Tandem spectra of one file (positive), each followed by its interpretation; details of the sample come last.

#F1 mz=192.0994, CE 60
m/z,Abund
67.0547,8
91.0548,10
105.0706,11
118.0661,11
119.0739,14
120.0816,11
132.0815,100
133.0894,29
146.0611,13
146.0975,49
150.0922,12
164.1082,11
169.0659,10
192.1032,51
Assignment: By mass alone: 67.0547 C5H7+.

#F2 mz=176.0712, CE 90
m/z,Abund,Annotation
43.0181,19,C2H3O+
55.0546,50,C4H7+
56.0498,20,C3H6N+
57.0702,26,
59.0495,18,
70.0655,46,
75.0268,56,
79.0548,19,C6H7+ loss of C4H3NO2
91.0548,21,C7H7+ loss of C3H3NO2
103.0547,42,C8H7+ loss of C2H3NO2
118.0658,18,C8H8N+ loss of C2H2O2
120.0815,20,C8H10N+ loss of C2O2
130.0658,100,C9H8N+ loss of CH2O2
132.0818,31,C9H10N+ loss of CO2
Assignment: Likely formula C10H9NO2 ([M+H]+, ion C10H10NO2+).

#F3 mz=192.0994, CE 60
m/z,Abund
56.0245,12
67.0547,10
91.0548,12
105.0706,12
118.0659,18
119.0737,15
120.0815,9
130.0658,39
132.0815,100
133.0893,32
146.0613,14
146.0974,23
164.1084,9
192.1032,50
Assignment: By mass alone: 120.0815 C8H10N+, 118.0659 C8H8N+, 67.0547 C5H7+.

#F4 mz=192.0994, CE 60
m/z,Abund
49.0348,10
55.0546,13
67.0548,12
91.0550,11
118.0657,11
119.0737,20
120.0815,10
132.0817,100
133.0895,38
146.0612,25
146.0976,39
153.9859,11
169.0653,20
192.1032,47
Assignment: By mass alone: 120.0815 C8H10N+, 118.0657 C8H8N+, 67.0548 C5H7+, 55.0546 C4H7+.

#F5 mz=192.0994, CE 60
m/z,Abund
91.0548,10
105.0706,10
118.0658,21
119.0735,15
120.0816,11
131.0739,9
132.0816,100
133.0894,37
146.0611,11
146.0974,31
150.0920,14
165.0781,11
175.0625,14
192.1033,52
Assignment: By mass alone: 150.0920 C9H12NO+, 118.0658 C8H8N+.

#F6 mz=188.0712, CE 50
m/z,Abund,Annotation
55.0181,31,C3H3O+
58.0654,100,
76.0761,52,
91.0548,16,C7H7+ loss of C4H3NO2
118.0659,48,C8H8N+ loss of C3H2O2
132.0817,23,C9H10N+ loss of C2O2
142.1234,14,
144.0817,37,C10H10N+ loss of CO2
145.0895,15,
146.0608,70,C9H8NO+ loss of C2H2O
160.0768,20,C10H10NO+ loss of CO
160.1136,26,
170.0611,20,C11H8NO+ loss of H2O
188.0718,35,C11H10NO2+ (precursor)
Assignment: The ion is C11H10NO2+.

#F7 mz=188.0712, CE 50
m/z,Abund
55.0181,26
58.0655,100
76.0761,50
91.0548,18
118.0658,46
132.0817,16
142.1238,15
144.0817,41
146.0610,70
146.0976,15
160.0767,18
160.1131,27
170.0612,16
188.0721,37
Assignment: The ion is C11H10NO2+.

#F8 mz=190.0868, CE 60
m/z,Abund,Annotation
55.0545,46,C4H7+
58.0655,54,C3H8N+
72.0813,60,
100.0764,48,
109.0125,43,
143.0742,48,C10H9N+•
144.0821,100,C10H10N+ loss of CH2O2
153.8977,46,
190.0880,91,C11H12NO2+ (precursor)
Assignment: Tentatively Indole-3-propionic acid, O=C(O)CCc1c[nH]c2ccccc12 (C11H11NO2, [M+H]+). Likely class: Indoles and derivatives.
Ranked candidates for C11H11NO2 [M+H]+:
  Indole-3-propionic acid, O=C(O)CCc1c[nH]c2ccccc12: 66%
  not listed: 34%

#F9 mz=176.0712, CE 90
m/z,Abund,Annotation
43.0181,15,C2H3O+
55.0182,19,C3H3O+
55.0546,51,C4H7+
56.0498,16,C3H6N+
57.0703,29,
58.0656,16,
59.0496,18,
70.0657,27,
75.0267,69,
79.0548,15,C6H7+ loss of C4H3NO2
91.0547,33,C7H7+ loss of C3H3NO2
103.0548,32,C8H7+ loss of C2H3NO2
130.0659,100,C9H8N+ loss of CH2O2
132.0817,16,C9H10N+ loss of CO2
Assignment: Likely formula C10H9NO2 ([M+H]+, ion C10H10NO2+).
Ranked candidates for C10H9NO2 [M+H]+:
  Indole-3-acetic acid, O=C(O)Cc1c[nH]c2ccccc12: 13%
  O=C(O)C1C2=CC3=C(CNC=C3)C21: 4%
  not listed: 83%

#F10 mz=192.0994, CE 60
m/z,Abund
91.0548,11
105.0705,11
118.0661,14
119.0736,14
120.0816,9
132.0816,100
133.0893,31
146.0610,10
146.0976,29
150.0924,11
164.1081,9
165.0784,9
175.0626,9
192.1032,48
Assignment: By mass alone: 120.0816 C8H10N+.

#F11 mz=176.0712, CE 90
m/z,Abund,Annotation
42.0341,33,C2H4N+
55.0182,28,C3H3O+
55.0545,81,C4H7+
57.0703,35,
65.0391,23,C5H5+
70.0655,77,
75.0267,90,
79.0548,39,C6H7+ loss of C4H3NO2
80.0500,33,C5H6N+ loss of C5H4O2
91.0549,44,C7H7+ loss of C3H3NO2
103.0548,53,C8H7+ loss of C2H3NO2
118.0659,30,C8H8N+ loss of C2H2O2
130.0657,100,C9H8N+ loss of CH2O2
132.0815,27,C9H10N+ loss of CO2
Assignment: Likely formula C10H9NO2 ([M+H]+, ion C10H10NO2+).

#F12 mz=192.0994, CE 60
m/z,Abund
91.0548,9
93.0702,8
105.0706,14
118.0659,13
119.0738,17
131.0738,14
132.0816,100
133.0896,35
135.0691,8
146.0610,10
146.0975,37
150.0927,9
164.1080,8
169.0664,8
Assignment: By mass alone: 118.0659 C8H8N+, 93.0702 C7H9+.

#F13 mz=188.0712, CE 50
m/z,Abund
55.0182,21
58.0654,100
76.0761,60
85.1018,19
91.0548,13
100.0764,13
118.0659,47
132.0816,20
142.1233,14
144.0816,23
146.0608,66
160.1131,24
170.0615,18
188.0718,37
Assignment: The ion is C11H10NO2+.

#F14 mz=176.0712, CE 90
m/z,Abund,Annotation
43.0181,20,C2H3O+
55.0545,44,C4H7+
57.0703,29,
70.0656,30,
75.0268,67,
79.0547,24,C6H7+ loss of C4H3NO2
91.0549,38,C7H7+ loss of C3H3NO2
92.0581,22,
96.0815,27,
103.0550,33,C8H7+ loss of C2H3NO2
105.0705,21,C8H9+ loss of C2HNO2
118.0658,20,C8H8N+ loss of C2H2O2
130.0659,100,C9H8N+ loss of CH2O2
132.0816,30,C9H10N+ loss of CO2
Assignment: Likely formula C10H9NO2 ([M+H]+, ion C10H10NO2+).
Ranked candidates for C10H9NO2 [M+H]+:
  Indole-3-acetic acid, O=C(O)Cc1c[nH]c2ccccc12: 16%
  1,4,5,5a-tetrahydrofuro[2,3-g]indol-7-one, O=C1C=C2c3[nH]ccc3CCC2O1: 5%
  not listed: 79%

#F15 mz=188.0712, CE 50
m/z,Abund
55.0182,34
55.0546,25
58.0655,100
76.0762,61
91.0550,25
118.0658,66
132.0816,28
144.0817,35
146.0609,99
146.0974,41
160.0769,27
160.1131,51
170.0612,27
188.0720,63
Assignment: The ion is C11H10NO2+.

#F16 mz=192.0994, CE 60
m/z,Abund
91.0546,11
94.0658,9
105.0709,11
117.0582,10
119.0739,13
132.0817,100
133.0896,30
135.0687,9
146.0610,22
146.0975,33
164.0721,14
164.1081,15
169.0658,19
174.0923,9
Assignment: By mass alone: 94.0658 C6H8N+.

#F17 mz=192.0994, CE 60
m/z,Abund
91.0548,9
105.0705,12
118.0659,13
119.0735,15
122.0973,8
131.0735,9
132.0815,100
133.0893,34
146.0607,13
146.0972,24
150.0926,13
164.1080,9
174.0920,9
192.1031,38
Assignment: By mass alone: 122.0973 C8H12N+, 118.0659 C8H8N+.

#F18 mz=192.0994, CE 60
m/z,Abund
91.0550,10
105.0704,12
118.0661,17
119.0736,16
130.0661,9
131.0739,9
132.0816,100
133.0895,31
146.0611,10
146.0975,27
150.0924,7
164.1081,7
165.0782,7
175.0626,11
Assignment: Unassigned.

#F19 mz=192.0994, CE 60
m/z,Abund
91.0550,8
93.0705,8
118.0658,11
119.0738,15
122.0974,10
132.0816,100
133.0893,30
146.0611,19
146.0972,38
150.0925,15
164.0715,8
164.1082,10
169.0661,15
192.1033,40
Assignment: By mass alone: 122.0974 C8H12N+, 118.0658 C8H8N+, 93.0705 C7H9+.

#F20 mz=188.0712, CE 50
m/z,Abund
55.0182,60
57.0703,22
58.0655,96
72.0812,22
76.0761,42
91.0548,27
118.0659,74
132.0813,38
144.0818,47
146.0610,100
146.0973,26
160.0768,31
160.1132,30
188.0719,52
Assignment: The ion is C11H10NO2+.

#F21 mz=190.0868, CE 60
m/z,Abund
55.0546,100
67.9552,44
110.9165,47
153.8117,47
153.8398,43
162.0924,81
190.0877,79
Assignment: Likely formula C11H11NO2 ([M+H]+, ion C11H12NO2+).

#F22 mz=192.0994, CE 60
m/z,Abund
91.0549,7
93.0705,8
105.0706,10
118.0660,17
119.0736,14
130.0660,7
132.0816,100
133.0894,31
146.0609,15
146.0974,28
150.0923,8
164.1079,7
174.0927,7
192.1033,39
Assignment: By mass alone: 93.0705 C7H9+.

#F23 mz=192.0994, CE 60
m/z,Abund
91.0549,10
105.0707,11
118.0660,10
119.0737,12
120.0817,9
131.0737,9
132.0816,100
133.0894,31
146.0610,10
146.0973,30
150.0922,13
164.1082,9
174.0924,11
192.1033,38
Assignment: Unknown.

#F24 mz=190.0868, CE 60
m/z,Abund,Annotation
55.0546,78,C4H7+
72.0811,51,
91.0547,76,C7H7+ loss of C4H5NO2
108.9921,59,
110.0314,54,
130.0661,67,C9H8N+ loss of C2H4O2
132.0815,68,C9H10N+ loss of C2H2O2
147.0690,56,C9H9NO+•
153.8446,51,
162.0930,98,C10H12NO+ loss of CO
162.1291,52,
184.8158,49,
190.0877,100,C11H12NO2+ (precursor)
Assignment: Likely formula C11H11NO2 ([M+H]+, ion C11H12NO2+).
Ranked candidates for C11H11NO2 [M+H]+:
  7-methoxy-1H-isoquinoline-2-carbaldehyde, COc1ccc2c(c1)CN(C=O)C=C2: 14%
  4-methoxy-7-methyl-1H-indole-3-carbaldehyde, COc1ccc(C)c2[nH]cc(C=O)c12: 5%
  6-methoxy-1-methylindole-2-carbaldehyde, COc1ccc2cc(C=O)n(C)c2c1: 3%
  not listed: 78%

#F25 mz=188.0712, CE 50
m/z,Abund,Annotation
58.0654,100,
76.0761,62,
85.1017,17,
100.0763,17,
118.0657,56,C8H8N+ loss of C3H2O2
132.0815,31,C9H10N+ loss of C2O2
142.0663,26,C10H8N+ loss of CH2O2
142.1239,16,
144.0819,41,C10H10N+ loss of CO2
146.0609,86,C9H8NO+ loss of C2H2O
160.0770,21,C10H10NO+ loss of CO
160.1132,18,
170.0612,26,C11H8NO+ loss of H2O
188.0717,32,C11H10NO2+ (precursor)
Assignment: The ion is C11H10NO2+.

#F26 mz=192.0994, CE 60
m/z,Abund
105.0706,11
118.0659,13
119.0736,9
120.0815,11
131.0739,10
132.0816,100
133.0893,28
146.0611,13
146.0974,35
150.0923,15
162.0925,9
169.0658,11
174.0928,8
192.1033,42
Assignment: By mass alone: 120.0815 C8H10N+, 118.0659 C8H8N+.

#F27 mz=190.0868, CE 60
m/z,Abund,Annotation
43.0182,6,C2H3O+
55.0182,28,C3H3O+
55.0546,13,C4H7+
91.0550,8,C7H7+ loss of C4H5NO2
105.0707,6,C8H9+ loss of C3H3NO2
117.0707,6,C9H9+ loss of C2H3NO2
120.0815,8,C8H10N+ loss of C3H2O2
130.0660,100,C9H8N+ loss of C2H4O2
134.0974,9,C9H12N+ loss of C2O2
144.0818,20,C10H10N+ loss of CH2O2
145.0660,6,C10H9O+ loss of CH3NO
147.0688,10,
162.0925,11,C10H12NO+ loss of CO
190.0877,17,C11H12NO2+ (precursor)
Assignment: Tentatively Indole-3-propionic acid, O=C(O)CCc1c[nH]c2ccccc12 (C11H11NO2, [M+H]+). Likely class: Indoles and derivatives.
Ranked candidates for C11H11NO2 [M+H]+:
  Indole-3-propionic acid, O=C(O)CCc1c[nH]c2ccccc12: 53%
  not listed: 47%

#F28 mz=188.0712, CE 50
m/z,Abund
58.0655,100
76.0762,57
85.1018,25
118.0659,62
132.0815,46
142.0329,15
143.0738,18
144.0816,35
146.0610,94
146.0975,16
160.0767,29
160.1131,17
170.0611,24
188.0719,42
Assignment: The ion is C11H10NO2+.

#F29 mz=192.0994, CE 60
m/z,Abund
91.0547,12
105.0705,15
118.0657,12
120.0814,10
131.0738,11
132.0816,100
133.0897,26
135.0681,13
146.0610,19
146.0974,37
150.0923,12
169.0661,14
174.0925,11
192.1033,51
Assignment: By mass alone: 120.0814 C8H10N+, 118.0657 C8H8N+.

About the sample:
MS platform: Thermo Orbitrap Exploris 480
Sample: extract: 50% methanol, C18 solid phase extraction; material: feces; clinical group: healthy control; sample source: Fecal sample; condition: Control; chromatography: Reversed phase; CORTECS UPLC T3 (50 x 2.1mm, 1.6um)
Data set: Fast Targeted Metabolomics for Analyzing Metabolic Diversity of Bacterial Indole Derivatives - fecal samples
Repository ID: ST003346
